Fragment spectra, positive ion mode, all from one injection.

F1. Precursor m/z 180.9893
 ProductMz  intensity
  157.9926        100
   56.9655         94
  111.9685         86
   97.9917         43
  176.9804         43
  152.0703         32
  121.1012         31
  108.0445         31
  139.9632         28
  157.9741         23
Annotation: Reads as calcium adduct ion (CaC3H6N2O3Na+). RT 267 s.

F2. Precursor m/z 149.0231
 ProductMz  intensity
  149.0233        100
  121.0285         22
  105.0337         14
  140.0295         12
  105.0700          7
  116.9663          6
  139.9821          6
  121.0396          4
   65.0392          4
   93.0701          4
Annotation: Ion formula C8H5O3+; adduct and structure open. RT 267 s.

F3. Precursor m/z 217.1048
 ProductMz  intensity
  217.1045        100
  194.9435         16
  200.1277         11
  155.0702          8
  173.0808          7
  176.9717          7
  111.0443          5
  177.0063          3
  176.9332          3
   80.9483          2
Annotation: Tentative composition C8H18NaO5+. The call may need more than this one scan. RT 273 s.

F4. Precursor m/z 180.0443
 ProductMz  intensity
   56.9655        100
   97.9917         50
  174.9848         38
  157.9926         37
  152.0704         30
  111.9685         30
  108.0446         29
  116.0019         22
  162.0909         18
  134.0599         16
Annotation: Reads as calcium adduct ion (CaC6H10N3O+). This scan alone may not settle the call. RT 270 s.

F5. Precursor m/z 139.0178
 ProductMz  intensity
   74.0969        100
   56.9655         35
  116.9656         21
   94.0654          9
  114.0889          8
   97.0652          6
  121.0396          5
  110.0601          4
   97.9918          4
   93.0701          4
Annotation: No confident match or formula. RT 267 s.

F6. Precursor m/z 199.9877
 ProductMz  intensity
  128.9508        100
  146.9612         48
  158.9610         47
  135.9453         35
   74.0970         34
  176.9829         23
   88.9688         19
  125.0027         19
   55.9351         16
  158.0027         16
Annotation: Likely inorganic or metal-containing ion. RT 272 s.

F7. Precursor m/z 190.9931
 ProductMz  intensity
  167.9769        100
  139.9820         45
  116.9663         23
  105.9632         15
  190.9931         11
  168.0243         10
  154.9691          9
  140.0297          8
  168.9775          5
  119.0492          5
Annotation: Likely inorganic or metal-containing ion. RT 283 s.

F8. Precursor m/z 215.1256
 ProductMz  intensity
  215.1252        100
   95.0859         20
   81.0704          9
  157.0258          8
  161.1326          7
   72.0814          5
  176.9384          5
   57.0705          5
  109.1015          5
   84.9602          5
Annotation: Tentative composition C9H20NaO4+. The call may need more than this one scan. RT 280 s.
Peak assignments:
  215.1252: C9H20NaO4+ (precursor)
  109.1015: C8H13+
  95.0859: C7H11+
  81.0704: C6H9+
  57.0705: C4H9+

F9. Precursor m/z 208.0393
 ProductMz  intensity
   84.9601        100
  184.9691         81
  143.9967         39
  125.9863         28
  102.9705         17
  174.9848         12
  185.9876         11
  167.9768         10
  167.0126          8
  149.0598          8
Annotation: Reads as calcium adduct ion (CaC7H10N3O2+). RT 269 s.

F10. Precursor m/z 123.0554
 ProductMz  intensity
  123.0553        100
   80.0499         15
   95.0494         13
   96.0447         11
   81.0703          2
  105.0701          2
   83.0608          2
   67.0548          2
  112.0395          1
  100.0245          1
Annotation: Likely Nicotinamide, NC(=O)c1cccnc1 (C6H6N2O, [M+H]+). Class: Pyridines and derivatives. RT 272 s.
Peak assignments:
  123.0553: C6H7N2O+ (precursor)
  96.0447: C5H6NO+ loss of HCN
  80.0499: C5H6N+ loss of HNCO
  67.0548: C5H7+ loss of CN2O
Ranked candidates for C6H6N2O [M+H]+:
  Nicotinamide, NC(=O)c1cccnc1 0.84
  none of these 0.16

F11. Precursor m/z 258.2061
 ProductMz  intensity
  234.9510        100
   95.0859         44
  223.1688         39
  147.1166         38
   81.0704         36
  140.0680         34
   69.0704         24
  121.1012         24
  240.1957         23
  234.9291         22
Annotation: Ion formula C14H28NO3+; adduct and structure open. RT 263 s.
Peak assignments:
  240.1957: C14H26NO2+ loss of H2O
  223.1688: C14H23O2+ loss of H2O + NH3
  147.1166: C11H15+
  121.1012: C9H13+
  95.0859: C7H11+
  81.0704: C6H9+
  69.0704: C5H9+

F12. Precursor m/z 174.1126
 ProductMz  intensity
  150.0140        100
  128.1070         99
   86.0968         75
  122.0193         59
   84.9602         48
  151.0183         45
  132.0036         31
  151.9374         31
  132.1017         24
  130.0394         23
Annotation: Ion C8H16NO3+, likely [M+H]+ of C8H15NO3; structure open. RT 263 s.

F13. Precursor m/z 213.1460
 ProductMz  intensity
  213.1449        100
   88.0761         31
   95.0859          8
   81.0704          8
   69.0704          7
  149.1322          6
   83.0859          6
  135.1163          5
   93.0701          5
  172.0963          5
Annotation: No confident match or formula. RT 258 s.

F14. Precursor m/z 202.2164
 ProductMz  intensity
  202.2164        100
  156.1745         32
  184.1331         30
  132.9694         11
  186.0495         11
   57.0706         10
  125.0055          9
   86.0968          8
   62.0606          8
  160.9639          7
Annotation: Ion C12H28NO+, likely [M+H]+ of C12H27NO; structure open. RT 272 s.

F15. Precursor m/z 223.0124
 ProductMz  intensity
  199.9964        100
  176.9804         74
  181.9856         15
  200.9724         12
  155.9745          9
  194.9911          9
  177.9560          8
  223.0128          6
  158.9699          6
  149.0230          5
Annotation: Likely inorganic or metal-containing ion. This scan alone may not settle the call. RT 276 s.

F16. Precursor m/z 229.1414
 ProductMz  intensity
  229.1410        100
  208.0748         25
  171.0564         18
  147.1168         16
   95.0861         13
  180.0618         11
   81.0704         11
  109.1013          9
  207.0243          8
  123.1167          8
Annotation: By mass alone: 123.1167 C9H15+. RT 257 s.

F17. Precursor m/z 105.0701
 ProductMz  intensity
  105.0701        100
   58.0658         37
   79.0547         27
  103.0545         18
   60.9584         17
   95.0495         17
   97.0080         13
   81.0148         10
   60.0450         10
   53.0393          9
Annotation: By mass alone: 103.0545 C8H7+, 79.0547 C6H7+. RT 280 s.

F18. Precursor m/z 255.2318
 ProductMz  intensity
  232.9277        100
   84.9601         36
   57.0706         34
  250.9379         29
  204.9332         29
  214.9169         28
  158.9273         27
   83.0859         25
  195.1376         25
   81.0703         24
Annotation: Ion formula C16H31O2+; adduct and structure open. Some main peaks are unassigned, so the spectrum may be mixed. RT 265 s.

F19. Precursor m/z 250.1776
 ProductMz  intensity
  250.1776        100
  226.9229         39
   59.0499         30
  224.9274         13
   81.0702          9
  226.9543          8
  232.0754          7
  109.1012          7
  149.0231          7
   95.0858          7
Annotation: Ion formula C13H25NNaO2+; adduct and structure open. This ion alone may not settle the call. RT 282 s.

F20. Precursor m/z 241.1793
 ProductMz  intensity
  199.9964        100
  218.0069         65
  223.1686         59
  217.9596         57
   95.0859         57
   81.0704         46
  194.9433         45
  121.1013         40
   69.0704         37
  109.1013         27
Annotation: Tentative composition C14H25O3+. This scan alone may not settle the call. RT 260 s.
Peak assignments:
  223.1686: C14H23O2+ loss of H2O
  121.1013: C9H13+
  109.1013: C8H13+
  95.0859: C7H11+
  81.0704: C6H9+
  69.0704: C5H9+
Ranked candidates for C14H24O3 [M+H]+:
  oxacyclopentadecane-2,11-dione, O=C1CCCCCCCCC(=O)OCCCC1 0.06
  oxacyclopentadecane-2,6-dione, O=C1CCCCCCCCCOC(=O)CCC1 0.03
  oxacyclopentadecane-2,12-dione, O=C1CCCCCCCCCC(=O)OCCC1 0.03
  none of these 0.88

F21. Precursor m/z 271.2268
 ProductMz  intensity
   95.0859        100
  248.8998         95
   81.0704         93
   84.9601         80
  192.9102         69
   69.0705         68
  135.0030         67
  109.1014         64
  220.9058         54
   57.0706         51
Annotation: Tentative composition C16H31O3+. RT 260 s.
Peak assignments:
  109.1014: C8H13+
  95.0859: C7H11+
  81.0704: C6H9+
  69.0705: C5H9+
  57.0706: C4H9+

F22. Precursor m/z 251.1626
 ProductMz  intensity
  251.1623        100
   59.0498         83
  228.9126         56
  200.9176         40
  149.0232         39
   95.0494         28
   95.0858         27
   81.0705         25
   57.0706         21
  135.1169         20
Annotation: By mass alone: 135.1169 C10H15+, 95.0858 C7H11+, 95.0494 C6H7O+, 81.0705 C6H9+, 59.0498 C3H7O+. RT 266 s.

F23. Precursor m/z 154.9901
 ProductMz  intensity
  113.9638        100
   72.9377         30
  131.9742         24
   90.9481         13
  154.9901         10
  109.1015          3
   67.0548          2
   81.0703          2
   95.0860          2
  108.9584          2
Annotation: Likely inorganic or metal-containing ion. RT 257 s.

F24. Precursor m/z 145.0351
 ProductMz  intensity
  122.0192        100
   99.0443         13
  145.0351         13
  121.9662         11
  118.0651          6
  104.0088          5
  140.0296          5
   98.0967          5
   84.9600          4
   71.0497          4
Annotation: Not annotated. RT 266 s.

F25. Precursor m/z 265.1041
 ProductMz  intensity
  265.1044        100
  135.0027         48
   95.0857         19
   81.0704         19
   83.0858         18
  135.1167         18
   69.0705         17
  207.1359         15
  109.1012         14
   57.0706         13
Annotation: By mass alone: 135.1167 C10H15+, 109.1012 C8H13+, 95.0857 C7H11+, 83.0858 C6H11+, 81.0704 C6H9+, 69.0705 C5H9+, 57.0706 C4H9+. RT 269 s.

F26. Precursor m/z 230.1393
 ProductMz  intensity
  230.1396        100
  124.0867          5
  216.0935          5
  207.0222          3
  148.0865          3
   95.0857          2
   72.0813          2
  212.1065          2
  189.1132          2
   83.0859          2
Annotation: Tentative composition C12H16N5+. The call may need more than this one scan. RT 268 s.
Peak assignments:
  230.1396: C12H16N5+ (precursor)
  212.1065: C12H12N4+•
  189.1132: C10H13N4+ loss of C2H3N
  148.0865: C8H10N3+ loss of C4H6N2
  124.0867: C6H10N3+
  95.0857: C7H11+
  83.0859: C6H11+
  72.0813: C4H10N+

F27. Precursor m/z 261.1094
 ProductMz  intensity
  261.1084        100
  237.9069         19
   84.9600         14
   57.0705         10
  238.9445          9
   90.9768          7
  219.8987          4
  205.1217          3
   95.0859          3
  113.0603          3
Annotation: By mass alone: 113.0603 C6H9O2+, 95.0859 C7H11+, 57.0705 C4H9+. RT 265 s.

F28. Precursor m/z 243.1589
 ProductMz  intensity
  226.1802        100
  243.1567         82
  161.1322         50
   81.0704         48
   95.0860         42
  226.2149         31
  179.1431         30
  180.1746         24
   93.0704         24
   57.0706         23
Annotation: Losses from the precursor: CH2O2 + H2O to 179.1431. By mass alone: 95.0860 C7H11+, 93.0704 C7H9+, 81.0704 C6H9+. RT 281 s.

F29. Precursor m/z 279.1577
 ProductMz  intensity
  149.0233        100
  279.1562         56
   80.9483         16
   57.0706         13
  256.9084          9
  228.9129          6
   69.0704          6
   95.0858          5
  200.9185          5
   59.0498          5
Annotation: By mass alone: 95.0858 C7H11+, 69.0704 C5H9+, 59.0498 C3H7O+. RT 258 s.

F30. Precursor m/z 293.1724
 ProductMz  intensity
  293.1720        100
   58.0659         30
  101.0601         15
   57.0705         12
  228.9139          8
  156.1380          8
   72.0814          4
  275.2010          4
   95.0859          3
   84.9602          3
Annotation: Tentative composition C15H26NaO4+. RT 262 s.

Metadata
Mass spectrometer: Q Exactive
Method: C18 positive ESI Q Exactive Plus
Run type: standard
Dataset: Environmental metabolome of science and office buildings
